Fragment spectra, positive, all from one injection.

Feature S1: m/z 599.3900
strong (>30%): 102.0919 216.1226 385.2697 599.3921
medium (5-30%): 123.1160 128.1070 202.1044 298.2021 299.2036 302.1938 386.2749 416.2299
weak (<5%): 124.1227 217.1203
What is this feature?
Fragments with one fitting formula: 128.1070 C7H14NO+, 102.0919 C5H12NO+. Formula: undetermined. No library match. tR 177 s.

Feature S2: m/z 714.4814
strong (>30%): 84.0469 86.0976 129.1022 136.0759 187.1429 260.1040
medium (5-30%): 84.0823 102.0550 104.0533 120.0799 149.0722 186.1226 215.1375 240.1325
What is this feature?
Fragments with one fitting formula: 136.0759 C8H10NO+, 129.1022 C6H13N2O+, 102.0550 C4H8NO2+. Formula: undetermined. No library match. tR 237 s.

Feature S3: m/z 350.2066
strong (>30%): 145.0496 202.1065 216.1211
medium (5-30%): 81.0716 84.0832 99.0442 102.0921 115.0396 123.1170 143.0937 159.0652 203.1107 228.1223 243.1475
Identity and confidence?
Ion C18H28N3O4+, likely [M+H]+ of C18H27N3O4; structure open. This scan alone may not settle the call. tR 189 s.
Peak formulas, by exact mass: 99.0442: C5H7O2+; 102.0921: C5H12NO+; 115.0396: C5H7O3+; 123.1170: C9H15+; 145.0496: C6H9O4+; 159.0652: C7H11O4+ loss of C11H17N3; 202.1065: C9H16NO4+ loss of C9H12N2; 228.1223: C11H18NO4+ loss of C7H10N2
Structure candidates for C18H27N3O4 [M+H]+, most likely first: Leu-Ala-Phe, CC(C)CC(N)C(=O)NC(C)C(=O)NC(Cc1ccccc1)C(=O)O (6%); Phe-Ala-Ile, CCC(C)C(NC(=O)C(C)NC(=O)C(N)Cc1ccccc1)C(=O)O (6%); Phe-Ile-Ala, CCC(C)C(NC(=O)C(N)Cc1ccccc1)C(=O)NC(C)C(=O)O (4%); Ala-Phe-Leu, CC(C)CC(NC(=O)C(Cc1ccccc1)NC(=O)C(C)N)C(=O)O (4%); Phe-Leu-Ala, CC(C)CC(NC(=O)C(N)Cc1ccccc1)C(=O)NC(C)C(=O)O (4%); something else (76%)

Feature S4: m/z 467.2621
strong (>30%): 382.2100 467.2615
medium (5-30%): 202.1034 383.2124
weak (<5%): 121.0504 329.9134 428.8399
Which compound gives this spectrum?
Best ion formula, uncertain: C24H36N4NaO4+. tR 196 s.
Peak formulas, by exact mass: 382.2100: C20H29N3NaO3+ loss of C4H7NO; 467.2615: C24H36N4NaO4+ precursor
Structure candidates for C24H36N4O4 [M+Na]+, most likely first: CCCNC(=O)N(C)CC1Oc2ncc(C3=CCCC3)cc2C(=O)N(C(C)CO)CC1C (7%); CC(C)NC(=O)N1CCC(CC(=O)O)C(CCN2CC3CC(C2)c2cccc(=O)n2C3)C1 (4%); something else (89%)

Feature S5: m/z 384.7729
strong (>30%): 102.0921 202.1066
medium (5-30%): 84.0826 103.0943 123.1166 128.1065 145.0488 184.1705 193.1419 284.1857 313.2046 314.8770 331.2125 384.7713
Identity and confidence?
Fragments with one fitting formula: 123.1166 C9H15+, 102.0921 C5H12NO+. Formula: undetermined. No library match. tR 162 s.

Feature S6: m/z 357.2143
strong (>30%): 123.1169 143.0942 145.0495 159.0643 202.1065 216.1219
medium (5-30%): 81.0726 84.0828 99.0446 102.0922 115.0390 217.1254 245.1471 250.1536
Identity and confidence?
Reads as magnesium adduct ion (MgC17H34N2O2Cl+). tR 206 s.

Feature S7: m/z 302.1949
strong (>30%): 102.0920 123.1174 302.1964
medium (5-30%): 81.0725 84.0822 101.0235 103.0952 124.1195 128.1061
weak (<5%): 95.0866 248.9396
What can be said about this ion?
Ion C15H28NO5+, likely [M+H]+ of C15H27NO5; structure open. This scan alone may not settle the call. tR 47 s.
Peak formulas, by exact mass: 101.0235: C4H5O3+; 102.0920: C5H12NO+; 123.1174: C9H15+ loss of C6H13NO5; 128.1061: C7H14NO+ loss of C8H14O4; 302.1964: C15H28NO5+ precursor

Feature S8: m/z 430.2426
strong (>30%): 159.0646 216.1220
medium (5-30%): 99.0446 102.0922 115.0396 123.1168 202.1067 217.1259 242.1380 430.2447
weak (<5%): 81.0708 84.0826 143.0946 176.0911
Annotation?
[M+H]+ of C21H35NO8, probably COC(=O)CCC(=O)OCCN1C(C)(C)CC(OC(=O)CCC(=O)OC)CC1(C)C. Likely class: Carboxylic acids and derivatives. tR 204 s.
Peak formulas, by exact mass: 99.0446: C5H7O2+; 102.0922: C5H12NO+; 115.0396: C5H7O3+ (piece *C(=O)CCC(=O)OC); 123.1168: C9H15+; 159.0646: C7H11O4+ (piece *CCOC(=O)CCC(=O)OC); 202.1067: C9H16NO4+; 216.1220: C10H18NO4+; 242.1380: C12H20NO4+ loss of C9H16O4; 430.2447: C21H36NO8+ precursor
Structure candidates for C21H35NO8 [M+H]+, most likely first: COC(=O)CCC(=O)OCCN1C(C)(C)CC(OC(=O)CCC(=O)OC)CC1(C)C (78%); something else (22%)

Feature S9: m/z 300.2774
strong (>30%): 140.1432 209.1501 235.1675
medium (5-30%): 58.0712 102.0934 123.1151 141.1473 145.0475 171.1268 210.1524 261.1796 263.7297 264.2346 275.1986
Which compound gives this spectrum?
Formula: undetermined. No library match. tR 240 s.

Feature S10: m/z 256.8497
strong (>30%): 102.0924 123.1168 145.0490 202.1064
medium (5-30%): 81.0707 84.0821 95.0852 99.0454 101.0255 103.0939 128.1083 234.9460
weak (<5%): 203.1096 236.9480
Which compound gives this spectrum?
Formula: undetermined. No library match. tR 163 s.

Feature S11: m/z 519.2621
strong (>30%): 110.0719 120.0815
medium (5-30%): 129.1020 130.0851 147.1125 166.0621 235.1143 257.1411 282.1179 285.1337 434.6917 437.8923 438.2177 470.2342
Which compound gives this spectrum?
Fragments with one fitting formula: 147.1125 C6H15N2O2+, 120.0815 C8H10N+. Formula: undetermined. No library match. tR 182 s.

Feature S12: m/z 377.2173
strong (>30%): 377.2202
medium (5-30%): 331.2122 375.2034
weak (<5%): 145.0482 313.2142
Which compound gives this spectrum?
Best ion formula, uncertain: C22H30N2NaO2+. This scan alone may not settle the call. tR 299 s.

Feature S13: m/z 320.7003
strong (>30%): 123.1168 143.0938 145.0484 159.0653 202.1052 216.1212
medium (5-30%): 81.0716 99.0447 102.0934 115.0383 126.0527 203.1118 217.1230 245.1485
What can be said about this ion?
Fragments with one fitting formula: 115.0383 C5H7O3+, 99.0447 C5H7O2+. Formula: undetermined. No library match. tR 204 s.

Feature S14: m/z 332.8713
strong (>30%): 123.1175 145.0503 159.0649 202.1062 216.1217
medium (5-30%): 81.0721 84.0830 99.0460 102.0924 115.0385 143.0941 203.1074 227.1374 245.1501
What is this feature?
Fragments with one fitting formula: 123.1175 C9H15+, 115.0385 C5H7O3+. Formula: undetermined. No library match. tR 206 s.

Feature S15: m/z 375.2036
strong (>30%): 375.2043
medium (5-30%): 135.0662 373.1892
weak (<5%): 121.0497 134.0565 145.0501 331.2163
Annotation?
Composition C22H28N2NaO2+; not identified further. Another ion of the same compound would help confirm this. tR 281 s.

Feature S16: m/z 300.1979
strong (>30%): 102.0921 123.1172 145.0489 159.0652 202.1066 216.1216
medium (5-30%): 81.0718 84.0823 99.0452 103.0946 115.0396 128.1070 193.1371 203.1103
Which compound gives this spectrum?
Reads as magnesium adduct ion (MgC12H31NO4Na+). tR 176 s.

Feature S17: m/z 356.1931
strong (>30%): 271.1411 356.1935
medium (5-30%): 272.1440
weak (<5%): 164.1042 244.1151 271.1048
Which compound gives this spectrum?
Ion C18H27N3NaO3+, likely [M+Na]+ of C18H27N3O3; structure open. Another ion of the same compound would help confirm this. tR 177 s.
Peak formulas, by exact mass: 164.1042: C8H15NNaO+ loss of C10H12N2O2; 271.1048: C13H16N2NaO3+ loss of C5H11N; 271.1411: C14H20N2NaO2+ loss of C4H7NO; 356.1935: C18H27N3NaO3+ precursor

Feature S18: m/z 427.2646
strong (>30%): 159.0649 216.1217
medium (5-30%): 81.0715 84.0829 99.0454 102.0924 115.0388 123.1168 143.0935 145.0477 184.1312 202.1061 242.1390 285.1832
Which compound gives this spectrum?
Fragments with one fitting formula: 123.1168 C9H15+, 115.0388 C5H7O3+. Formula: undetermined. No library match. tR 205 s.

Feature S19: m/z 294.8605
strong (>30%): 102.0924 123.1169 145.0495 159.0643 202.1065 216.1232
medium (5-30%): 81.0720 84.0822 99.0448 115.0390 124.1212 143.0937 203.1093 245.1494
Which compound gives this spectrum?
Formula: undetermined. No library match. tR 185 s.

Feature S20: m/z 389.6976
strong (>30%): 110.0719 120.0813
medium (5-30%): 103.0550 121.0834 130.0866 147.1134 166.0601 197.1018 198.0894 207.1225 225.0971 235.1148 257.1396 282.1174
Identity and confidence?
Fragments with one fitting formula: 130.0866 C6H12NO2+, 120.0813 C8H10N+, 103.0550 C8H7+. Formula: undetermined. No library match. tR 181 s.

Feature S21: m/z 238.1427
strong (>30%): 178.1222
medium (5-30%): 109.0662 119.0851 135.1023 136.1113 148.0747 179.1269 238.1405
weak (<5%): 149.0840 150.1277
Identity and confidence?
Ion C13H20NO3+, likely [M+H]+ of C13H19NO3; structure open. tR 291 s.
Peak formulas, by exact mass: 119.0851: C9H11+ loss of C4H9NO3; 135.1023: C6H15O3+ loss of C7H5N; 136.1113: C9H14N+ loss of C4H6O3; 148.0747: C9H10NO+ loss of C4H10O2; 150.1277: C10H16N+ loss of C3H4O3; 178.1222: C11H16NO+ loss of C2H4O2

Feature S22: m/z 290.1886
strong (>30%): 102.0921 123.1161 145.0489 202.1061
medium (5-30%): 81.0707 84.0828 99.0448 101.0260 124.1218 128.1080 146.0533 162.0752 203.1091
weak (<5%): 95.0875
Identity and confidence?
Fragments with one fitting formula: 123.1161 C9H15+, 102.0921 C5H12NO+, 99.0448 C5H7O2+, 81.0707 C6H9+. Formula: undetermined. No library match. tR 173 s.

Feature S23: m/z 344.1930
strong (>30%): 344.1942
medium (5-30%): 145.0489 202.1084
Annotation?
Best ion formula, uncertain: C17H27N3NaO3+. Another ion of the same compound would help confirm this. tR 170 s.
Peak formulas, by exact mass: 202.1084: C10H15N2NaO+•; 344.1942: C17H27N3NaO3+ precursor

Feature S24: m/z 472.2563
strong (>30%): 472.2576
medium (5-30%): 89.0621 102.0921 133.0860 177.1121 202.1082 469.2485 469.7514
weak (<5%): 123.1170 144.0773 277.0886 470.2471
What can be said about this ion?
Fragments with one fitting formula: 133.0860 C6H13O3+, 123.1170 C9H15+, 102.0921 C5H12NO+. Formula: undetermined. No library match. tR 227 s.

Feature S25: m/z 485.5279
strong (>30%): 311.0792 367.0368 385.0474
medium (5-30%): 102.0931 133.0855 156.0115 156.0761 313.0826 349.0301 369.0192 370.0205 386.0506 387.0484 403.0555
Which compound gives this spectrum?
Likely inorganic or metal-containing ion. This scan alone may not settle the call. tR 230 s.

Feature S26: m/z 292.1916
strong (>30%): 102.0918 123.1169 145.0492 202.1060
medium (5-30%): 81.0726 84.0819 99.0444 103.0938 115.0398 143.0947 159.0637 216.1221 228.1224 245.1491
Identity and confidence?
Fragments with one fitting formula: 123.1169 C9H15+, 102.0918 C5H12NO+, 99.0444 C5H7O2+. Formula: undetermined. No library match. tR 188 s.

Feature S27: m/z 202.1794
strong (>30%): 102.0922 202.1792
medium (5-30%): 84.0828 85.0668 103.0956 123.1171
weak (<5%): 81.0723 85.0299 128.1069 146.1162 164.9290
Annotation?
[M+H]+ of C11H23NO2; a weak lead is 4-Hydroxy-1-(2-hydroxyethyl)-2,2,6,6-tetramethylpiperidine, CC1(C)CC(O)CC(C)(C)N1CCO or something close to it. This scan alone may not settle the call. tR 16 s.
Peak formulas, by exact mass: 102.0922: C5H12NO+ loss of C6H12O; 123.1171: C9H15+ loss of C2H9NO2; 202.1792: C11H24NO2+ precursor
Structure candidates for C11H23NO2 [M+H]+, most likely first: 4-Hydroxy-1-(2-hydroxyethyl)-2,2,6,6-tetramethylpiperidine, CC1(C)CC(O)CC(C)(C)N1CCO (34%); 1-(2-hydroxyethyl)-2,2,5,5-tetramethylpiperidin-4-ol, CC1(C)CN(CCO)C(C)(C)CC1O (7%); 1-hydroxy-2,2,6-trimethyl-6-propylpiperidin-4-ol, CCCC1(C)CC(O)CC(C)(C)N1O (3%); 1-(2-hydroxyethyl)-2,2,5,6-tetramethylpiperidin-4-ol, CC1C(O)CC(C)(C)N(CCO)C1C (3%); 1-(2-hydroxyethyl)-2,2,6,6-tetramethylpiperidin-3-ol, CC1(C)CCC(O)C(C)(C)N1CCO (3%); something else (50%)

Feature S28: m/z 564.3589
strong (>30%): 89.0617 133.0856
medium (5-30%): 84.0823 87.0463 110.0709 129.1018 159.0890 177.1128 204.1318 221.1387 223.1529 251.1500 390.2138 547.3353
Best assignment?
[M+NH4]+ of C24H50O13, probably dodecaethylene glycol, OCCOCCOCCOCCOCCOCCOCCOCCOCCOCCOCCOCCO. Likely class: Organooxygen compounds. This scan alone may not settle the call. tR 197 s.
Peak formulas, by exact mass: 133.0856: C6H13O3+ (piece *CCOCCOCCO); 177.1128: C8H17O4+ (piece *CCOCCOCCOCCO); 221.1387: C10H21O5+ (piece *CCOCCOCCOCCOCCO); 223.1529: C10H23O5+ (piece *CCOCCOCCOCCOCCO); 251.1500: C11H23O6+ (piece *COCCOCCOCCOCCOCCO)
Structure candidates for C24H50O13 [M+NH4]+, most likely first: dodecaethylene glycol, OCCOCCOCCOCCOCCOCCOCCOCCOCCOCCOCCOCCO (74%); something else (26%)

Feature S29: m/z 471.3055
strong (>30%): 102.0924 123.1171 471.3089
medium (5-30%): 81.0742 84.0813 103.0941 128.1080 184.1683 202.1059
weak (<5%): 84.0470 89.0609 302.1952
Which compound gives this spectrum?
Best ion formula, uncertain: C24H43N2O7+. This scan alone may not settle the call. tR 279 s.

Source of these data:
Species: Mus musculus
Instrument: impact
Preparation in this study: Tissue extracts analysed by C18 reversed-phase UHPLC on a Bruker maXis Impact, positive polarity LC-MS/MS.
Method: C18 RP-UHPLC positive maXis Impact
Material: cervix
Treatment: GBS colonization
